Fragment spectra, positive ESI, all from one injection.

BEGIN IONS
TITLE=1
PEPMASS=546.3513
104.1071 1 C5H14NO+
146.9800 3
341.3058 5 C21H41O3+
395.1778 1
433.1621 1
487.2806 24 C23H45NaO7P+
529.2750 1
529.3378 1
529.3763 1
544.6331 1
544.6646 1
546.3527 100 precursor
END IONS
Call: Likely the lipid LPC 18:0 (C26H54NO7P, [M+Na]+). Estimated probability 0.73. It comes off at 2.3 min.

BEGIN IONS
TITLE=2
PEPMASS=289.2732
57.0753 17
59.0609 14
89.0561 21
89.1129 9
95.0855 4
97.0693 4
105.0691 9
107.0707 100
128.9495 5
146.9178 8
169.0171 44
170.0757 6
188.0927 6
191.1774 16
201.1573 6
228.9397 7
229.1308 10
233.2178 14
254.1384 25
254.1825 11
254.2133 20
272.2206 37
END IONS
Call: Tentative composition C17H37O3+. It comes off at 2.4 min.

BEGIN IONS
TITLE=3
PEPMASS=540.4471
89.0605 5
133.0858 11
177.1109 6
221.1387 2
239.1475 1
283.1747 2
309.1879 1
326.1657 1
327.2012 50 C14H31O8+
523.4185 12 C28H59O8+
538.7296 1
540.4459 100 precursor
END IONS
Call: Likely formula C28H58O8 ([M+NH4]+, ion C28H62NO8+). Estimated probability 0.87. It comes off at 2.4 min.
Structure candidates for C28H58O8 [M+NH4]+, most likely first: CCCCCCCCCCCCCCOCCOCCOCCOCCOCCOCCOCCO 0.26 | CCCCCCCCCCCCC(C)OCCOCCOCCOCCOCCOCCOCCO (in silico) 0.06 | other 0.68

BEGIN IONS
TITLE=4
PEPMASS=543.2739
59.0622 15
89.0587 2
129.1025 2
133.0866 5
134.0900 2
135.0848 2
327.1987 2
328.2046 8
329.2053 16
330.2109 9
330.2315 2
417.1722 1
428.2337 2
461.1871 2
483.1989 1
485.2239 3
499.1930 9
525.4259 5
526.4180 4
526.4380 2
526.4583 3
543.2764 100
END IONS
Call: By mass alone: 133.0866 C6H13O3+, 129.1025 C6H13N2O+, 89.0587 C4H9O2+. No confident formula. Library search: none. It comes off at 2.4 min.

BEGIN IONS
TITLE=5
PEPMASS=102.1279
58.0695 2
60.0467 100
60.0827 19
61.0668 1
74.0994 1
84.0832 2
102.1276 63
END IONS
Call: Tentative composition C6H16N+. It comes off at 2.4 min.

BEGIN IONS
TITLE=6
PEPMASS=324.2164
93.0383 1
101.0595 2
121.0303 2
149.0231 64 C8H5O3+
201.0391 1
205.0847 27
250.1521 1
279.0955 3
279.1579 55 C16H23O4+
289.1652 2
306.2922 1
307.2566 1
307.2731 1
324.2156 100 precursor
END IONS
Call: Ion formula C18H30NO4+; adduct and structure open. A better scan would help confirm this. Estimated probability 0.95. It comes off at 2.4 min.

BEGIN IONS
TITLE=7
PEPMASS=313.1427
59.0613 7
67.0534 1
91.0542 80 C7H7+
121.0247 2
121.0566 2
123.1151 2
125.1365 2
149.0227 100 C8H5O3+
205.0841 29
212.1012 2
220.1283 11
235.1491 1
239.0632 3
239.0789 1
253.2292 1
263.2355 3
269.0309 3
281.2580 3
295.1911 11
295.2538 2
296.2016 5
313.1447 43 precursor
END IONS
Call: Tentative composition C19H21O4+. Another ion of the same compound would help confirm this. Estimated probability 0.55. It comes off at 2.4 min.

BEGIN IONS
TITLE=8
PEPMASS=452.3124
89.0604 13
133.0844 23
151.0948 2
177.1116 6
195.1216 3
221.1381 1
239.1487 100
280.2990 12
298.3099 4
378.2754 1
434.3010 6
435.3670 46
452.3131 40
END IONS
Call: Tentative composition C22H47NO6P+. A better scan would help confirm this. It comes off at 2.5 min.

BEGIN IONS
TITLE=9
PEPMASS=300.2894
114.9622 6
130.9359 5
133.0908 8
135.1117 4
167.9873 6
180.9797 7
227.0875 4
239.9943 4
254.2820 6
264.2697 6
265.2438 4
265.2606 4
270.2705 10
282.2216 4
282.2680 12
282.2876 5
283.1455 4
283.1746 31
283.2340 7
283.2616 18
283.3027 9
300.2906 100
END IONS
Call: Ion formula C18H38NO2+; adduct and structure open. It comes off at 2.5 min.

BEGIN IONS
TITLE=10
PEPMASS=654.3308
337.0228 2
393.0868 2
469.1186 1
525.1795 9 C25H35O8P2+
581.2434 35 C29H43O8P2+
637.3049 100 C33H51O8P2+
654.3315 25 precursor
END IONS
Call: [M+NH4]+ of C33H50O8P2; best candidate, uncertain: CC(C)(C)c1ccc(OP2(=O)OCC3(CO2)COP(=O)(Oc2ccc(C(C)(C)C)cc2C(C)(C)C)OC3)c(C(C)(C)C)c1. Estimated probability 0.63. It comes off at 2.5 min.
Structure candidates for C33H50O8P2 [M+NH4]+, most likely first: CC(C)(C)c1ccc(OP2(=O)OCC3(CO2)COP(=O)(Oc2ccc(C(C)(C)C)cc2C(C)(C)C)OC3)c(C(C)(C)C)c1 0.63 | other 0.37

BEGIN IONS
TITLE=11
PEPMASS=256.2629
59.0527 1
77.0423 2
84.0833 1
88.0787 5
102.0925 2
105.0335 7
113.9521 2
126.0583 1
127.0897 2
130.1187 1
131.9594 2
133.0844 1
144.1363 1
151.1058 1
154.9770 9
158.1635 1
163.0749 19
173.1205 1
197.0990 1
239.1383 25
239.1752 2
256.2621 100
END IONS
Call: Tentative composition C16H34NO+. Another ion of the same compound would help confirm this. It comes off at 2.5 min.

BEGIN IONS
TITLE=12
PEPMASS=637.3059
239.0461 1
337.0228 5 C11H15O8P2+
393.0844 5 C15H23O8P2+
469.1144 3 C21H27O8P2+
525.1782 17 C25H35O8P2+
581.2405 53 C29H43O8P2+
635.2787 1
637.3027 100 precursor
END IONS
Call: Tentative composition C33H51O8P2+. Another ion of the same compound would help confirm this. Estimated probability 0.73. It comes off at 2.6 min.

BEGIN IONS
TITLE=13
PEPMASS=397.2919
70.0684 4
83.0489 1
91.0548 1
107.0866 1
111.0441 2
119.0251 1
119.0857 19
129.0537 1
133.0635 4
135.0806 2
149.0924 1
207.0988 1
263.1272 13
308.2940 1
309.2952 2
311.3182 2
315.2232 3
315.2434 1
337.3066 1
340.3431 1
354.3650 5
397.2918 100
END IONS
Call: Ion formula C21H42NaO5+; adduct and structure open. Another ion of the same compound would help confirm this. It comes off at 2.6 min.

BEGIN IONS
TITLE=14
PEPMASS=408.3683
89.0600 15
107.0705 2
133.0855 16
149.0215 2
151.0965 3
177.1126 6
195.1220 100 C8H19O5+
390.0997 1
391.2120 1
391.2815 1
391.3414 75 C22H47O5+
408.3675 63 precursor
END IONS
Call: [M+NH4]+ of C22H46O5; a weak lead is 2-[2-[2-(2-tetradecoxyethoxy)ethoxy]ethoxy]ethanol, CCCCCCCCCCCCCCOCCOCCOCCOCCO or something close to it. Likely class: Organooxygen compounds. Estimated probability 0.51. It comes off at 2.6 min.
Structure candidates for C22H46O5 [M+NH4]+, most likely first: 2-[2-[2-(2-tetradecoxyethoxy)ethoxy]ethoxy]ethanol, CCCCCCCCCCCCCCOCCOCCOCCOCCO 0.51 | other 0.49

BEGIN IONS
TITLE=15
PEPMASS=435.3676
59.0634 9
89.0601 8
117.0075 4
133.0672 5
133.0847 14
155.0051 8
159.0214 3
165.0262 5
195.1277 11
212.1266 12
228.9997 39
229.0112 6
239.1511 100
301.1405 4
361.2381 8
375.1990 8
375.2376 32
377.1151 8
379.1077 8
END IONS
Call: Likely formula C24H50O6 ([M+H]+, ion C24H51O6+). It comes off at 2.6 min.

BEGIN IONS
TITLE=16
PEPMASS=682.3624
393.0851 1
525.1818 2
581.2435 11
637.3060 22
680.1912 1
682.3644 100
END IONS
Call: Precursor loses C2H7N to 637.3060. Formula candidates: C31H56NO15+ 0.27. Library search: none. It comes off at 2.6 min.

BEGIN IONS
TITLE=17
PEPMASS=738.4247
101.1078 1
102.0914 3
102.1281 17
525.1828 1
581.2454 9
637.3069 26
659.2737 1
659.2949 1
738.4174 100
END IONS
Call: By mass alone: 102.1281 C6H16N+. Formula candidates: C35H64NO15+ 0.31. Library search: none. It comes off at 2.6 min.

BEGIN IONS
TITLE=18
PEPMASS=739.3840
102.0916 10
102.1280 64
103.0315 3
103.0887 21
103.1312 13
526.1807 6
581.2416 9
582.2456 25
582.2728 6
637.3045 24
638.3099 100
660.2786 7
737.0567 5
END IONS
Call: By mass alone: 102.1280 C6H16N+, 102.0916 C5H12NO+. No confident formula. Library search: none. It comes off at 2.6 min.

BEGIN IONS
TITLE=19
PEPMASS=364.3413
89.0600 18
107.0710 1
133.0866 7
151.0966 100 C6H15O4+
347.3158 39 C20H43O4+
364.3439 32 precursor
END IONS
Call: Likely 2-[2-(2-tetradecoxyethoxy)ethoxy]ethanol, CCCCCCCCCCCCCCOCCOCCOCCO or a close isomer (C20H42O4, [M+NH4]+). Likely class: Organooxygen compounds. Estimated probability 0.72. It comes off at 2.7 min.
Structure candidates for C20H42O4 [M+NH4]+, most likely first: 2-[2-(2-tetradecoxyethoxy)ethoxy]ethanol, CCCCCCCCCCCCCCOCCOCCOCCO 0.72 | other 0.28

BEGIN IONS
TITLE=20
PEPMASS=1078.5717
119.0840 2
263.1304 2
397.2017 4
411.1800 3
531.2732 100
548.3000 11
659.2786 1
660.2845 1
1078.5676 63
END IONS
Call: Tentative composition C66H80NO12+. Another ion of the same compound would help confirm this. Some main peaks are unassigned, so the spectrum may be mixed. It comes off at 2.7 min.

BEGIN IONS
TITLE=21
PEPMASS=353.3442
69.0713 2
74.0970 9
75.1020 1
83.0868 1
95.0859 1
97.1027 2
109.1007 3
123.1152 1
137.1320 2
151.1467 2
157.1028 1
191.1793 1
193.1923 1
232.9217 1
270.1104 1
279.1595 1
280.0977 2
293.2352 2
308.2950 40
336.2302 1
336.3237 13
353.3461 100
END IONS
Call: By mass alone: 137.1320 C10H17+, 109.1007 C8H13+, 74.0970 C4H12N+. No confident formula. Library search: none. It comes off at 2.8 min.

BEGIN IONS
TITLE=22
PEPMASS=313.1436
59.0629 2
65.0393 2
81.0769 2
91.0551 68
121.0263 3
139.1129 1
149.0233 100 C8H5O3+
205.0894 29
212.1383 3
229.1543 2
239.0701 9 C15H11O3+
271.9412 3
295.1865 4
296.1512 4
296.1973 1
313.1454 41 precursor
END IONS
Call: Likely Benzyl butyl phthalate, CCCCOC(=O)c1ccccc1C(=O)OCc1ccccc1 or a close isomer (C19H20O4, [M+H]+). A better scan would help confirm this. Estimated probability 0.84. It comes off at 2.8 min.
Structure candidates for C19H20O4 [M+H]+, most likely first: Benzyl butyl phthalate, CCCCOC(=O)c1ccccc1C(=O)OCc1ccccc1 0.84 | other 0.16

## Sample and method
Species: Mus musculus
Sample: treatment: high-fat diet; time: 16 weeks of age; strain: C57BL/6; material: sciatic nerve
Project: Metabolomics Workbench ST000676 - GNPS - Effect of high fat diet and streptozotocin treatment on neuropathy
